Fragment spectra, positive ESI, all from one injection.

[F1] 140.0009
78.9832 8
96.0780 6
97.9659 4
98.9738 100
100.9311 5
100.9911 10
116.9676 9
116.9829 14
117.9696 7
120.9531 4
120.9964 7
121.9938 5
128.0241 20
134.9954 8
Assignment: Reads as inorganic or metal-containing ion. RT = 2.6 min

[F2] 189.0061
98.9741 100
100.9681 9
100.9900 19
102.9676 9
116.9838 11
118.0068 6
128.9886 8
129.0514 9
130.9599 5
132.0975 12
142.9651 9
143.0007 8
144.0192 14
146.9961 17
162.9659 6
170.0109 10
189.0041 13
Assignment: Likely formula C6H5ClN2O3 ([M+H]+, ion C6H6ClN2O3+). RT = 2.8 min

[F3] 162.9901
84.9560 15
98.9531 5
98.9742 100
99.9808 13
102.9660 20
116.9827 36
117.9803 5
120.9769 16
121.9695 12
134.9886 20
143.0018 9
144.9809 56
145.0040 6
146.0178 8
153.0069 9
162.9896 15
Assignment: Reads as inorganic or metal-containing ion. RT = 2.2 min

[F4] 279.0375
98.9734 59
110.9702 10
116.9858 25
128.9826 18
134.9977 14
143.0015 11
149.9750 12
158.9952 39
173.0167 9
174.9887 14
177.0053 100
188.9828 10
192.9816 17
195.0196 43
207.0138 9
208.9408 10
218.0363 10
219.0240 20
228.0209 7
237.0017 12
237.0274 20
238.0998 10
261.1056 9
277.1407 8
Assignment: Precursor loses C2H2O to 237.0274, C6H10O5 to 116.9858, C6H12O6 to 98.9734. RT = 2.9 min

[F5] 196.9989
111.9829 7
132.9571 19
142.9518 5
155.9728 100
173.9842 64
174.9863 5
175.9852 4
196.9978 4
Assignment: Reads as inorganic or metal-containing ion. RT = 2.8 min

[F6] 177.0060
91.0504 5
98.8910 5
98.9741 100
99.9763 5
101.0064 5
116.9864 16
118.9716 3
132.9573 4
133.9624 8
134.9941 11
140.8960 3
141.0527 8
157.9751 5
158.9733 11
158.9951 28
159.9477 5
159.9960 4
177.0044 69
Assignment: Reads as inorganic or metal-containing ion. RT = 2.6 min

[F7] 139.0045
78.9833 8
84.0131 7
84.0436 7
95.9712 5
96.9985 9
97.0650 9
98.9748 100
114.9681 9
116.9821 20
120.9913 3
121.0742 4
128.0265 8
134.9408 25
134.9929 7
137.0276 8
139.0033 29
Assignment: Reads as inorganic or metal-containing ion. A better scan would help confirm this. RT = 2.5 min

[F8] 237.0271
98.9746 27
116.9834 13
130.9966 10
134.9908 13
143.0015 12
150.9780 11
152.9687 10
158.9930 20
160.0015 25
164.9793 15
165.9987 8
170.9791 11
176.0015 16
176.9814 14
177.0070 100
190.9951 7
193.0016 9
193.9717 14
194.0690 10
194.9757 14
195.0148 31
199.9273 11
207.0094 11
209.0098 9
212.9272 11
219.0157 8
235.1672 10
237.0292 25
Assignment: Reads as metal adduct ion. A better scan would help confirm this. RT = 2.6 min

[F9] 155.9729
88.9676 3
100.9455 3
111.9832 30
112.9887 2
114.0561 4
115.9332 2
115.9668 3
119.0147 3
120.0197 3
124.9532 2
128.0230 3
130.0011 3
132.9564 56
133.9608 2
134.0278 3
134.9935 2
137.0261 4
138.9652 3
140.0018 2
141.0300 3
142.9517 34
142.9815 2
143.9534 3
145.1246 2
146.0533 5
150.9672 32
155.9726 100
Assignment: Reads as inorganic or metal-containing ion. RT = 2.6 min

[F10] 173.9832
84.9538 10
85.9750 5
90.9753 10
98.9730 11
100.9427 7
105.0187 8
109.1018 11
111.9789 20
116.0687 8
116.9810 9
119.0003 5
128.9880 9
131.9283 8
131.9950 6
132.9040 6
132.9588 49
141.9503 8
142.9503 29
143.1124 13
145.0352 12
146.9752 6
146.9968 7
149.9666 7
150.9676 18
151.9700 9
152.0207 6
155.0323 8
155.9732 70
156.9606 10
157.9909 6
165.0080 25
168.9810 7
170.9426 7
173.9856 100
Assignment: Precursor loses H2O to 155.9732. RT = 2.5 min

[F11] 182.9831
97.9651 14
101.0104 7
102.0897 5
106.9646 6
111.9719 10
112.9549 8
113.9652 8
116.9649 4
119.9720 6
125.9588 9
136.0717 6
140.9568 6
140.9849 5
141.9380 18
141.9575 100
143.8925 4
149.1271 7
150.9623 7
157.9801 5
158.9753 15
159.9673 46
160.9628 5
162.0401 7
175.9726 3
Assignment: Reads as inorganic or metal-containing ion. A better scan would help confirm this. RT = 2.9 min

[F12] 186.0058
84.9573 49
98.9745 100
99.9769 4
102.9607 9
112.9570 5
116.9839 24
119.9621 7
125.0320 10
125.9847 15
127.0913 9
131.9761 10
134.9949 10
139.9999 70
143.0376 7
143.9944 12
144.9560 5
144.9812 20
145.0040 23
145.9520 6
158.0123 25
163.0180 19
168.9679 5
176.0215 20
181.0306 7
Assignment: Probably not a sample metabolite as such: calcium adduct ion, CaC6H7N2ONa+. RT = 2.7 min

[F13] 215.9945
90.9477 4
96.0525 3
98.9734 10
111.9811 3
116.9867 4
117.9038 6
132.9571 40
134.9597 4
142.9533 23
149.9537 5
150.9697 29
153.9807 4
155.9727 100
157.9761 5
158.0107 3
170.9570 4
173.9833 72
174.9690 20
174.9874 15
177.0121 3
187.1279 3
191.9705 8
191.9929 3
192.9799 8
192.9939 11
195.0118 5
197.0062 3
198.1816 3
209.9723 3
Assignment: Reads as inorganic or metal-containing ion. RT = 2.6 min

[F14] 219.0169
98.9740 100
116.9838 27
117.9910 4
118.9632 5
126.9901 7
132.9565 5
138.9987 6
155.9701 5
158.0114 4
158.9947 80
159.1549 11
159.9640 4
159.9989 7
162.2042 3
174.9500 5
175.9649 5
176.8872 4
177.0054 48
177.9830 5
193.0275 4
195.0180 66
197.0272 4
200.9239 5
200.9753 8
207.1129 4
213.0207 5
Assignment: Reads as metal adduct ion. RT = 2.5 min

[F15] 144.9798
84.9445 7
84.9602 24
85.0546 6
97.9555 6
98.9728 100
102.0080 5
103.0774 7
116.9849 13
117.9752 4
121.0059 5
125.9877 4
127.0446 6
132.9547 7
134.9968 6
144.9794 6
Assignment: Reads as inorganic or metal-containing ion. RT = 2.5 min

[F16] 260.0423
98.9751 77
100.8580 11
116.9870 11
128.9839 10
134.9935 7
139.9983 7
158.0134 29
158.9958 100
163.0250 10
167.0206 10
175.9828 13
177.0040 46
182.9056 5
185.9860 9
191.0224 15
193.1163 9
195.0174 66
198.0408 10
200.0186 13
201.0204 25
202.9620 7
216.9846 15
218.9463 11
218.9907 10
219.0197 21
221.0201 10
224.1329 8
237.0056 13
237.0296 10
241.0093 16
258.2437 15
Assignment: Probably not a sample metabolite as such: calcium adduct ion, CaC8H14NO6+. A better scan would help confirm this. RT = 2.4 min

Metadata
Mass spectrometer: maXis
Study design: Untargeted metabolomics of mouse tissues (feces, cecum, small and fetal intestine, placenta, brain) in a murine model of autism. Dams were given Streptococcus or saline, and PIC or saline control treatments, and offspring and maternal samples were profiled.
Run type: blank
Project: CalTech murine model autism study
